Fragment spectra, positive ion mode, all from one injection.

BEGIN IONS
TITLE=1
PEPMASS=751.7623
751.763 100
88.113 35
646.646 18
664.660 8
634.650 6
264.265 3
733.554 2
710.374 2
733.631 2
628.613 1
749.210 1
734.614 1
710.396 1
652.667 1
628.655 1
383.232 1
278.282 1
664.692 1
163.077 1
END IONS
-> By mass alone: 88.113 C5H14N+. Ranked ion formulas (unconfirmed): C48H99N2O3+ 0.28. RT = 9.1 min

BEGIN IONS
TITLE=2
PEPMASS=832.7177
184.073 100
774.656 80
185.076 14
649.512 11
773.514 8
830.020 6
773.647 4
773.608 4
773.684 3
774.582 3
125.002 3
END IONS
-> Likely formula C48H98NO7P ([M+H]+, ion C48H99NO7P+). Class: Glycerophospholipids. A better scan would help confirm this. RT = 7.5 min.
Peak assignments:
773.647 = C45H90O7P+
184.073 = C5H15NO4P+

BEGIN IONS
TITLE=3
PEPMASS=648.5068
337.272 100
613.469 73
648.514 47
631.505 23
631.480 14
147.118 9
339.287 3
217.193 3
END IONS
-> Mass differences fit NH3 to 631.480, H2O + NH3 to 613.469. By mass alone: 147.118 C11H15+. Ranked ion formulas (unconfirmed): C35H70NO9+ 0.13. RT = 6.5 min

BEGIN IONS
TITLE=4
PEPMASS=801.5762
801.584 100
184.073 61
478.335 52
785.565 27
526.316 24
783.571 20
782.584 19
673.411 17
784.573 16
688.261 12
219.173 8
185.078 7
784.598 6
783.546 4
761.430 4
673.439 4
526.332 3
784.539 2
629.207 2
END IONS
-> Tentative composition C43H82N2O9P+. RT = 6.2 min

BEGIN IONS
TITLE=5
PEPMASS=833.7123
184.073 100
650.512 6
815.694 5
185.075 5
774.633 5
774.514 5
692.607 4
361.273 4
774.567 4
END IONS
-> Likely formula C47H97N2O7P ([M+H]+, ion C47H98N2O7P+). RT = 8.0 min.
Peak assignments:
774.633 = C44H89NO7P+
650.512 = C35H73NO7P+
361.273 = C23H37O3+
184.073 = C5H15NO4P+

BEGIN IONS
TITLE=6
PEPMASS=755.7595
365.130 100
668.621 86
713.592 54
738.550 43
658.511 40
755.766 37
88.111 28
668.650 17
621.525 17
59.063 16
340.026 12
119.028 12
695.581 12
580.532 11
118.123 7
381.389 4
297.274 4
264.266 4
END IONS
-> By mass alone: 118.123 C6H16NO+, 88.111 C5H14N+. RT = 8.8 min

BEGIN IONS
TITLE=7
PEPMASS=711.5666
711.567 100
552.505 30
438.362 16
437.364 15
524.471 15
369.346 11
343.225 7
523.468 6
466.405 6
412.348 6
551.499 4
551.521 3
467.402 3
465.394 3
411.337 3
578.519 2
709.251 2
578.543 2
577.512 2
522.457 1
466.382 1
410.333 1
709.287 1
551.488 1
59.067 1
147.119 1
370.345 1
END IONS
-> Tentative composition C47H76NaO3+. Another ion of the same compound would help confirm this. RT = 9.3 min

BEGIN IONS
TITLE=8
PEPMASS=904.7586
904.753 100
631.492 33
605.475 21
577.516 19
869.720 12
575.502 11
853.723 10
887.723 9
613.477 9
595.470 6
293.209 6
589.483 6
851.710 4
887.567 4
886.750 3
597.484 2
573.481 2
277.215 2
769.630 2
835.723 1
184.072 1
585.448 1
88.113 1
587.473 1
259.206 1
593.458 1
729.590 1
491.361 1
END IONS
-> Mass differences fit H2O + NH3 to 869.720. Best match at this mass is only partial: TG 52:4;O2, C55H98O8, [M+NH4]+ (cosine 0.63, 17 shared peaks). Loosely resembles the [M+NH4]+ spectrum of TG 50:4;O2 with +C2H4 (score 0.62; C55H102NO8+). RT = 9.0 min

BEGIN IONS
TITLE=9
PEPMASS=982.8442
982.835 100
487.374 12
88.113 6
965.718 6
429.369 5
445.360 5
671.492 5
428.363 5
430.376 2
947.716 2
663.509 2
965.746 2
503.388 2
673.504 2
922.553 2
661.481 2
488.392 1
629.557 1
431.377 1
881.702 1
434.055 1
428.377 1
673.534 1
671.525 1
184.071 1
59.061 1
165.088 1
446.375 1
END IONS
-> By mass alone: 88.113 C5H14N+, 59.061 C2H7N2+. RT = 9.3 min

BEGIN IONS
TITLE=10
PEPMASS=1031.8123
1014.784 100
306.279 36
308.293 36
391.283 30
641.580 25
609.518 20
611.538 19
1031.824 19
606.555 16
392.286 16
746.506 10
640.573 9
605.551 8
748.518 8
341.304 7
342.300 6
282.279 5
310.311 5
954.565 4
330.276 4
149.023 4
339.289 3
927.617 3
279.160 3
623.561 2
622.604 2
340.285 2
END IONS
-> Tentative composition C61H112N2O8P+. RT = 8.5 min.
Peak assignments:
1031.824 = C61H112N2O8P+ (precursor)
1014.784 = C61H109NO8P+
606.555 = C35H77NO4P+
342.300 = C20H40NO3+
341.304 = C21H41O3+
310.311 = C20H40NO+
308.293 = C20H38NO+
306.279 = C20H36NO+
282.279 = C18H36NO+

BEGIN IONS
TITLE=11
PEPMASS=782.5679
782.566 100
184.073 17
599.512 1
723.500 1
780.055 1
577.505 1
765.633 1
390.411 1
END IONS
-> Likely formula C44H80NO8P ([M+H]+, ion C44H81NO8P+). Class: Glycerophospholipids. RT = 9.1 min.
Peak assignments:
782.566 = C44H81NO8P+ (precursor)
723.500 = C41H72O8P+
184.073 = C5H15NO4P+

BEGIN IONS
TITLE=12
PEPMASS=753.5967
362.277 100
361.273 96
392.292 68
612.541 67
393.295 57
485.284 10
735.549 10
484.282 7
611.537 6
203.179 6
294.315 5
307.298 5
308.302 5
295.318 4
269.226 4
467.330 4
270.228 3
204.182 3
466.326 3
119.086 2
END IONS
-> Ranked ion formulas (unconfirmed): C43H81N2O8+ 0.12. RT = 7.3 min

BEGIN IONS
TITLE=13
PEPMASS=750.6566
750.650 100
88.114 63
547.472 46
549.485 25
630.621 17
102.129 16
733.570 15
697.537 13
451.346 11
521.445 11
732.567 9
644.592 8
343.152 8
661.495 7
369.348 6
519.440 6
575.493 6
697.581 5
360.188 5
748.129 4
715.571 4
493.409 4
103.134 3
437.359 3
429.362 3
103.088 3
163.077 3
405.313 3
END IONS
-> Tentative composition C46H88NO6+. RT = 8.6 min.
Peak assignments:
630.621 = C42H80NO2+
549.485 = C35H65O4+
547.472 = C35H63O4+
521.445 = C32H59NO4+•
519.440 = C33H59O4+
451.346 = C27H47O5+
405.313 = C29H41O+

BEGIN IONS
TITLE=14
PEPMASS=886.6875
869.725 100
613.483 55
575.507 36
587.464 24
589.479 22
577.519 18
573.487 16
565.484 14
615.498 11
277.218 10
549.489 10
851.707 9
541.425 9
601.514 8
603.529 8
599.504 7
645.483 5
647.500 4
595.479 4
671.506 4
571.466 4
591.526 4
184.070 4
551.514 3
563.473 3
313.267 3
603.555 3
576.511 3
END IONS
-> Tentative composition C57H92NO6+. RT = 9.3 min.
Peak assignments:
671.506 = C45H67O4+
647.500 = C43H67O4+
615.498 = C39H67O5+
613.483 = C39H65O5+
599.504 = C39H67O4+
589.479 = C37H65O5+
587.464 = C37H63O5+
577.519 = C37H69O4+
573.487 = C37H65O4+
565.484 = C35H65O5+
549.489 = C35H65O4+
541.425 = C35H57O4+
277.218 = C18H29O2+

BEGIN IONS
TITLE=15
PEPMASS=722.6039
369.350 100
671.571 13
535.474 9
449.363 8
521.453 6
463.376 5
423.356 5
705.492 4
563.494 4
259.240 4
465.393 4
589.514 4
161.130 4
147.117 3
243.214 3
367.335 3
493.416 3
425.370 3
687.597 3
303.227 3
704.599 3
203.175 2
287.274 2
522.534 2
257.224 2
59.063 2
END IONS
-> Tentative composition C47H80NO4+. RT = 9.2 min.
Peak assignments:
535.474 = C34H63O4+
521.453 = C33H61O4+
463.376 = C29H51O4+
449.363 = C28H49O4+
369.350 = C27H45+

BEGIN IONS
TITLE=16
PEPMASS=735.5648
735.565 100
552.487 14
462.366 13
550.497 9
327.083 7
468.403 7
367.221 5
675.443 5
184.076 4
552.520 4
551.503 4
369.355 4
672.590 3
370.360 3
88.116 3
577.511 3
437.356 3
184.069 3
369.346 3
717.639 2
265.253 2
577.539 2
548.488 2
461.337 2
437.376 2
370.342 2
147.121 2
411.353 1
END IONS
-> Ranked ion formulas (unconfirmed): C39H80N2O8P+ 0.08. RT = 9.3 min

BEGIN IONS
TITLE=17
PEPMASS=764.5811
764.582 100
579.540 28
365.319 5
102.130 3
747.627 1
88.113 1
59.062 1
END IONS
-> Tentative composition C46H79NNaO6+. Another ion of the same compound would help confirm this. RT = 8.8 min.
Peak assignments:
764.582 = C46H79NNaO6+ (precursor)
579.540 = C40H69NO+•

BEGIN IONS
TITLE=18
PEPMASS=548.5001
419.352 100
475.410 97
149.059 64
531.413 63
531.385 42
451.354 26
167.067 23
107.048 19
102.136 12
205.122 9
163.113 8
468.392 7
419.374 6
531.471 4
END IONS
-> Tentative composition C35H66NO3+. A better scan would help confirm this. RT = 9.3 min

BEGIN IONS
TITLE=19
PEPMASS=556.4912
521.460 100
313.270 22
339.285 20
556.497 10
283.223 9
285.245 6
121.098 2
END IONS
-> Likely formula C33H62O5 ([M+NH4]+, ion C33H66NO5+). Class: Glycerolipids. RT = 7.0 min.
Peak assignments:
556.497 = C33H66NO5+ (precursor)
521.460 = C33H61O4+

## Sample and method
Organism: Homo sapiens
Clinical group: metabolic syndrome
Time: visit 1
Material: plasma
Data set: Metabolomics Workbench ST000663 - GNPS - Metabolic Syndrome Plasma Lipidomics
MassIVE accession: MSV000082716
